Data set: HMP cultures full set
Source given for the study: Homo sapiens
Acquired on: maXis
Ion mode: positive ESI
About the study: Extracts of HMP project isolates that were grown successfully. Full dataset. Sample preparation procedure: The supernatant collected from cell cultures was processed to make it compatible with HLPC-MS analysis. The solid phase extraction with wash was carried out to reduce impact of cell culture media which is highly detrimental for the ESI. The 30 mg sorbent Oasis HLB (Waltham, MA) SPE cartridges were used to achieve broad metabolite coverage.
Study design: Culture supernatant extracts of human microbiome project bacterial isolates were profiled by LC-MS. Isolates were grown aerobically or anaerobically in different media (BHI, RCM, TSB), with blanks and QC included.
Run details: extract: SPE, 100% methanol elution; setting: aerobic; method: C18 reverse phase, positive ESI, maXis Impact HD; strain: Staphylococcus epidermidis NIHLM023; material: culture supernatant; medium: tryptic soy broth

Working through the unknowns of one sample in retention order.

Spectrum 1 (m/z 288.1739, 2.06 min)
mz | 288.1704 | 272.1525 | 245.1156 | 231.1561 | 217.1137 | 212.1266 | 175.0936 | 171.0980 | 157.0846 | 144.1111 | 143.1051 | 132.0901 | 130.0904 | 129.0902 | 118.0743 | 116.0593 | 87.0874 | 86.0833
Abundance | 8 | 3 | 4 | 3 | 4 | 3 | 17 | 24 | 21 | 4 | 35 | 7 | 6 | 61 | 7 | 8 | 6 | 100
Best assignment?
Ranked ion formulas (unconfirmed): C13H26N3O2S+, score 0.08. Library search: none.

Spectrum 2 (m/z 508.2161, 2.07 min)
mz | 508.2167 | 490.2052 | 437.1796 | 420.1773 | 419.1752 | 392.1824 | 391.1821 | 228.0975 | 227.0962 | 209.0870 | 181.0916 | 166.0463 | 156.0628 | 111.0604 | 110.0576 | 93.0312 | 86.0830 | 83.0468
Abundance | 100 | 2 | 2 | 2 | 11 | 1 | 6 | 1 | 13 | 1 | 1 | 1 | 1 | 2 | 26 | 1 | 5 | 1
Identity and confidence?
No formula scored well. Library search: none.

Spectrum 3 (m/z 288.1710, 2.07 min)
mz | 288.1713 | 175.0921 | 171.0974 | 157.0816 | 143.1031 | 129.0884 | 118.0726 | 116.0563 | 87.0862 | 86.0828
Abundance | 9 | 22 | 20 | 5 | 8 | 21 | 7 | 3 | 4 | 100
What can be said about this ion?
Ranked ion formulas (unconfirmed): C16H22N3O2+, score 0.18. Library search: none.

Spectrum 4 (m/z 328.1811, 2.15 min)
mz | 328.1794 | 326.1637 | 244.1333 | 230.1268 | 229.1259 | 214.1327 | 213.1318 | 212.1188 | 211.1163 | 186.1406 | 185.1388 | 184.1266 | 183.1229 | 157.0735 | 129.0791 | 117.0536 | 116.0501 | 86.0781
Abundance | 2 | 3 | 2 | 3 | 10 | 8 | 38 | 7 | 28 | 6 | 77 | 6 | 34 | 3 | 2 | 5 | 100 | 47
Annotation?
Ion formula probably C19H23FN3O+. A better scan would help confirm this. Some main peaks are unassigned, so the spectrum may be mixed.

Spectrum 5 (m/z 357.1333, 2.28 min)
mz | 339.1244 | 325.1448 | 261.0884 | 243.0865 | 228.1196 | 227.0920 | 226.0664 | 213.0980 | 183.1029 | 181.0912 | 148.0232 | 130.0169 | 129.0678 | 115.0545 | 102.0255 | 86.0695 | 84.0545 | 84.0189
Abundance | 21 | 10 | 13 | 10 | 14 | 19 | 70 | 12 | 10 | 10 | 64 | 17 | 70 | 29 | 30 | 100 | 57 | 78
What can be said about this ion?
Low-mass fragments fit 115.0545 C9H7+, 84.0545 C3H6N3+. No formula scored well. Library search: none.

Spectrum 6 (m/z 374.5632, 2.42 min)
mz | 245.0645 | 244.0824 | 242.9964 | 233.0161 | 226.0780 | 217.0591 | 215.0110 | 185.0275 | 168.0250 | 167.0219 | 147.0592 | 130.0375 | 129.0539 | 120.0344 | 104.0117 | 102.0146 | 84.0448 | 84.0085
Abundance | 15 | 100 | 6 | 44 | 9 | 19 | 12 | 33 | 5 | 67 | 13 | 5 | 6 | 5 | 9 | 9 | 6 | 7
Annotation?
Low-mass fragments fit 84.0448 C4H6NO+, 84.0085 C3H2NO2+. No formula scored well. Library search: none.

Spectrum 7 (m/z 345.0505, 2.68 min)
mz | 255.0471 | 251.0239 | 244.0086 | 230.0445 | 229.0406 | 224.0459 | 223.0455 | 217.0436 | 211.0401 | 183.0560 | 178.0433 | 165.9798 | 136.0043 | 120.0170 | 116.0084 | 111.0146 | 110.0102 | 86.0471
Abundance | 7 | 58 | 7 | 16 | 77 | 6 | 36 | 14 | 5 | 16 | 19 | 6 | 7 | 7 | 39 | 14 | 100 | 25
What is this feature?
Ranked ion formulas (unconfirmed): C11H13N4O7S+, score 0.14. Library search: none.

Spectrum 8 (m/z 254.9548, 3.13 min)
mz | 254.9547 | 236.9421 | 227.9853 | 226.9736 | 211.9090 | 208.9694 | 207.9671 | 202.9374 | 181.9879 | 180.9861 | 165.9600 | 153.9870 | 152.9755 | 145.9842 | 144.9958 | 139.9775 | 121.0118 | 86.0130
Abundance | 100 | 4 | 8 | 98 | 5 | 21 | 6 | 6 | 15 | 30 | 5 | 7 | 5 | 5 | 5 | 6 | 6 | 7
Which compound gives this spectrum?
Likely inorganic or metal-containing ion. A better scan would help confirm this. Confidence 0.78.

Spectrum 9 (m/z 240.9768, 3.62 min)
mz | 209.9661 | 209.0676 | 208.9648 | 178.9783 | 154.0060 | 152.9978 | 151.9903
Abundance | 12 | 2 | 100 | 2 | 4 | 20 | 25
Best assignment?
Likely inorganic or metal-containing ion. Confidence 0.80.

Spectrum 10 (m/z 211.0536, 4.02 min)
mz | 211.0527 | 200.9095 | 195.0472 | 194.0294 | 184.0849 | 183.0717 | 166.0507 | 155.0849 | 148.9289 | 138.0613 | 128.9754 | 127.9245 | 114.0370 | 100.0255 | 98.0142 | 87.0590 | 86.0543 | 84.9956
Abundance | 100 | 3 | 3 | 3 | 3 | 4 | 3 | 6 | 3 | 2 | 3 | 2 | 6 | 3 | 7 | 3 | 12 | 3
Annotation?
No formula scored well. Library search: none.

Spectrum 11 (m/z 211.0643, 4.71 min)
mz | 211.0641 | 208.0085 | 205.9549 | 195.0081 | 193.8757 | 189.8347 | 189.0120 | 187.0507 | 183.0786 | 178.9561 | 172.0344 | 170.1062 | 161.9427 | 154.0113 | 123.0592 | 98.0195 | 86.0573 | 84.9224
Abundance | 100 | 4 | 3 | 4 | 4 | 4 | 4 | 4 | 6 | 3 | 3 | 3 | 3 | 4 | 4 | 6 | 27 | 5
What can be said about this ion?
Ranked ion formulas (unconfirmed): C8H11N4OS+, score 0.16. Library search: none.

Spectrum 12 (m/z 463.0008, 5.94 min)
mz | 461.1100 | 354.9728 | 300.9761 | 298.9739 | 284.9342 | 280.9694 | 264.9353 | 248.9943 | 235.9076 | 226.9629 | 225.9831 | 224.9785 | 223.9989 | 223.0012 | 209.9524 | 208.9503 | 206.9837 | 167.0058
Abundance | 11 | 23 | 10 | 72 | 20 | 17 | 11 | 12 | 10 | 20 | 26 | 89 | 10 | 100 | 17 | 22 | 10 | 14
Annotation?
Likely inorganic or metal-containing ion. A better scan would help confirm this. Confidence 0.68.

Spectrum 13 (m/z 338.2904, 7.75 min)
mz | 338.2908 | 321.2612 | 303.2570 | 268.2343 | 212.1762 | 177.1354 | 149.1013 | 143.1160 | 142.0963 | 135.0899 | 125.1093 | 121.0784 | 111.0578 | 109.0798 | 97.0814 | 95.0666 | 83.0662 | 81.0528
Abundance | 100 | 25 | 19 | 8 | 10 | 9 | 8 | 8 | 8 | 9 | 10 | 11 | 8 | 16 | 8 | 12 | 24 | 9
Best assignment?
No formula scored well. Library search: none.

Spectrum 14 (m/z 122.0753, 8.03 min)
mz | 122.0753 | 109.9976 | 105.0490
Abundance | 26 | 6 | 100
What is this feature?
Losses from the precursor: NH3 to 105.0490. Ion C3H12N3S+, likely [M+H]+ of C3H11N3S; structure open. A better scan would help confirm this. Confidence 0.70.
Candidates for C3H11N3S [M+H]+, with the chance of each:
CS(N)(N)N1CC1 (11%)
CS(C)(N)C(=N)N (3%)
other (86%)

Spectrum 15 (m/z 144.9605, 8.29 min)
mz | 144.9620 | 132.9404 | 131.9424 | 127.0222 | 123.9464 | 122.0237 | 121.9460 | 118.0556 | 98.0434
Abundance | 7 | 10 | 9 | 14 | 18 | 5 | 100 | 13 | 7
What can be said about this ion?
Likely inorganic or metal-containing ion. Confidence 0.80.

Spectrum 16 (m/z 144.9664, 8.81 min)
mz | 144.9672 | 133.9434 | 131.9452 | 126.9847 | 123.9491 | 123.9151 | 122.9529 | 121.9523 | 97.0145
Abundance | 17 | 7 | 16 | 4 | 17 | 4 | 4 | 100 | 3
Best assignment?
Likely inorganic or metal-containing ion. Confidence 0.80.

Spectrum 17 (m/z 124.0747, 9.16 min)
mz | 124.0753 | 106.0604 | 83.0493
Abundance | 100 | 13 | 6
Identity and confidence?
Ion formula probably C7H10NO+. A better scan would help confirm this.

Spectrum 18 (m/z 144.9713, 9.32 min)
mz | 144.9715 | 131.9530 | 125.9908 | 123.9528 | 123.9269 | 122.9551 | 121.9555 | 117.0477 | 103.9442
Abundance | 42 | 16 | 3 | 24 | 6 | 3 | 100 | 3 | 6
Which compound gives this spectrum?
Likely inorganic or metal-containing ion. Confidence 0.80.

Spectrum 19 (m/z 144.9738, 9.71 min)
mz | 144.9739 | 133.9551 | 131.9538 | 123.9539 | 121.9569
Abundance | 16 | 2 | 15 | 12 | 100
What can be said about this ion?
Likely inorganic or metal-containing ion. Confidence 0.80.

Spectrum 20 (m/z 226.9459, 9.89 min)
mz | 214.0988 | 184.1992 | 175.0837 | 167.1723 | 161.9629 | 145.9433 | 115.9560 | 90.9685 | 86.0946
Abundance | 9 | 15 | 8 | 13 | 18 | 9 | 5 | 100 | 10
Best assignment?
Likely inorganic or metal-containing ion. A better scan would help confirm this. Confidence 0.76.

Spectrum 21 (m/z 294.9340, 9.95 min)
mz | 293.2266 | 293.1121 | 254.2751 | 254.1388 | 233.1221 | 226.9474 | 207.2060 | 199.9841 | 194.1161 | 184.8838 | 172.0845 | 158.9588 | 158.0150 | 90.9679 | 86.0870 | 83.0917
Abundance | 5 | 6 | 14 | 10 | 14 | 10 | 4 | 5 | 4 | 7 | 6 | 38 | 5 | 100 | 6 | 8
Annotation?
Likely inorganic or metal-containing ion. Confidence 0.80.

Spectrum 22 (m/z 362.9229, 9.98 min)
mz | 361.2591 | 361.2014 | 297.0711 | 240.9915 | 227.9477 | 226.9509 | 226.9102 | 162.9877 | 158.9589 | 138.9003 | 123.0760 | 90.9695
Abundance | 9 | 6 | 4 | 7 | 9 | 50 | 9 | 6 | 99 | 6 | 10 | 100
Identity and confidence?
Likely inorganic or metal-containing ion. A better scan would help confirm this. Confidence 0.53.

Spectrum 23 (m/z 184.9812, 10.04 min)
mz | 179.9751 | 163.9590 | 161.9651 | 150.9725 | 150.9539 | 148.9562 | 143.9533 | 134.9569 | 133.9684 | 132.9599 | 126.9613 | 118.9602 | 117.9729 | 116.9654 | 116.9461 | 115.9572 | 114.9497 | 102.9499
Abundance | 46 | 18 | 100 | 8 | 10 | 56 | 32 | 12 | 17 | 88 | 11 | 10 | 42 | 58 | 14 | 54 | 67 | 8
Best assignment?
Likely inorganic or metal-containing ion. Confidence 0.80.

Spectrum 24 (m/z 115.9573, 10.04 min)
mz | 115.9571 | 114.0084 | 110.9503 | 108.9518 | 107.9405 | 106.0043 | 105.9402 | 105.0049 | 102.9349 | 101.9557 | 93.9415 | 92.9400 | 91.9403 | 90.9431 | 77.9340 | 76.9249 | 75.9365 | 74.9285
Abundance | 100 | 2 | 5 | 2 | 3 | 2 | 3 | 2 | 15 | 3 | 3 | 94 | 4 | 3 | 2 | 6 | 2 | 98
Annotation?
Likely inorganic or metal-containing ion. Confidence 0.80.

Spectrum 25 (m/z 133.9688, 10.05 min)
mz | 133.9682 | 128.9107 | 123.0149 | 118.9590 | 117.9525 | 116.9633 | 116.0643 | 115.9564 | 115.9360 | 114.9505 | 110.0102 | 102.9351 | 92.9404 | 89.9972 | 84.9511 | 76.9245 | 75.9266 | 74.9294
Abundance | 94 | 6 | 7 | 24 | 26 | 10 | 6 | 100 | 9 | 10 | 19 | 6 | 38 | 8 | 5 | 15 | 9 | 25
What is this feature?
Likely inorganic or metal-containing ion. Confidence 0.80.
